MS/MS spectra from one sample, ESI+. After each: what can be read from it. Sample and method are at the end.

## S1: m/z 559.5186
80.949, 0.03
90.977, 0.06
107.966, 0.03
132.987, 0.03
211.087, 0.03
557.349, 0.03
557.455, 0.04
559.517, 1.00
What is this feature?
Likely inorganic or metal-containing ion. A better scan would help confirm this. Confidence 0.76. RT 12.5 min.

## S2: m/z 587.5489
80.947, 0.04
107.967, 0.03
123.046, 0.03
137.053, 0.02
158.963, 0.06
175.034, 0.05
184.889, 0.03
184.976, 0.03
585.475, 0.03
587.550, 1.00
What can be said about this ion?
Likely inorganic or metal-containing ion. A better scan would help confirm this. Confidence 0.78. RT 12.9 min.

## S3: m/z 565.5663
64.979, 0.04
158.964, 0.14
175.034, 0.05
281.297, 0.17
282.279, 0.89 <C18H36NO+>
283.281, 0.10
299.305, 0.23 <C18H39N2O+>
300.311, 0.04
309.328, 0.15 <C20H41N2+>
310.309, 1.00 <C20H40NO+>
311.314, 0.21
327.336, 0.19 <C20H43N2O+>
328.337, 0.04
562.397, 0.06
563.377, 0.11
565.565, 0.07 <C36H73N2O2+ precursor>
Best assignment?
Likely N-[2-(hexadecanoylamino)ethyl]octadecanamide, CCCCCCCCCCCCCCCCCC(=O)NCCNC(=O)CCCCCCCCCCCCCCC or a close isomer (C36H72N2O2, [M+H]+). Confidence 0.72. RT 13.0 min.
Chance of each structure for C36H72N2O2 [M+H]+: 72% N-[2-(hexadecanoylamino)ethyl]octadecanamide, CCCCCCCCCCCCCCCCCC(=O)NCCNC(=O)CCCCCCCCCCCCCCC; 28% not listed

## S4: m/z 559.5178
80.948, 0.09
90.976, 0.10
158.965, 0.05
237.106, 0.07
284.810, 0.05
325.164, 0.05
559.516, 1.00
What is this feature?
Likely inorganic or metal-containing ion. Confidence 0.80. RT 13.0 min.

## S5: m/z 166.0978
83.060, 0.18 <C4H7N2+>
97.075, 0.07 <C5H9N2+>
107.058, 0.16
120.080, 0.04
121.086, 0.06
123.076, 0.07
123.092, 0.14 <C7H11N2+>
124.086, 1.00 <C6H10N3+>
125.070, 0.06 <C6H9N2O+>
125.089, 0.09
132.070, 0.04
148.086, 0.11 <C8H10N3+>
164.140, 0.04
Best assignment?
Likely formula C8H11N3O ([M+H]+, ion C8H12N3O+). Confidence 0.86. RT 13.1 min.

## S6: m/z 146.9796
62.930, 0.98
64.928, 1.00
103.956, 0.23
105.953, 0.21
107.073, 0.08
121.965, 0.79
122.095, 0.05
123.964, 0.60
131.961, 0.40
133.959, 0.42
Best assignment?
Likely inorganic or metal-containing ion. Confidence 0.80. RT 13.1 min.

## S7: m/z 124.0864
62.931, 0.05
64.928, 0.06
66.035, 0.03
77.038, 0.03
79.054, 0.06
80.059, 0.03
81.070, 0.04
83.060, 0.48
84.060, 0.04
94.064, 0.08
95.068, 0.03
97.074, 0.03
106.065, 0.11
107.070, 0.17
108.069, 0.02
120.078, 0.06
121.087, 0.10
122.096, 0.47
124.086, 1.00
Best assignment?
Tentative composition C6H10N3+. RT 13.1 min.

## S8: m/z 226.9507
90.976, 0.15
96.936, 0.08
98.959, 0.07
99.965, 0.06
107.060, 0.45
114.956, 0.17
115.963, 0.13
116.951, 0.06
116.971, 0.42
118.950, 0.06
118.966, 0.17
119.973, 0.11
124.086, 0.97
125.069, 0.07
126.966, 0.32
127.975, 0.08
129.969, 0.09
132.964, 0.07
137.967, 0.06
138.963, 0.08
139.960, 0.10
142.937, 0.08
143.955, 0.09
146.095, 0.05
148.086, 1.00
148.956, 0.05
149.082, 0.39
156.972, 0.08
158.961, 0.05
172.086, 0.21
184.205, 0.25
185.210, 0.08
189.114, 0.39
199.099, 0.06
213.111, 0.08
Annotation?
Likely inorganic or metal-containing ion. A better scan would help confirm this. Confidence 0.78. RT 13.2 min.

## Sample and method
Source: Homo sapiens
Mass spectrometer: maXis
Preparation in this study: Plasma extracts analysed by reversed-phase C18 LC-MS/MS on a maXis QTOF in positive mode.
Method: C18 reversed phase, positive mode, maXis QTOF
Material: blood plasma
Study: ONR - Human-Plasma - QTOF
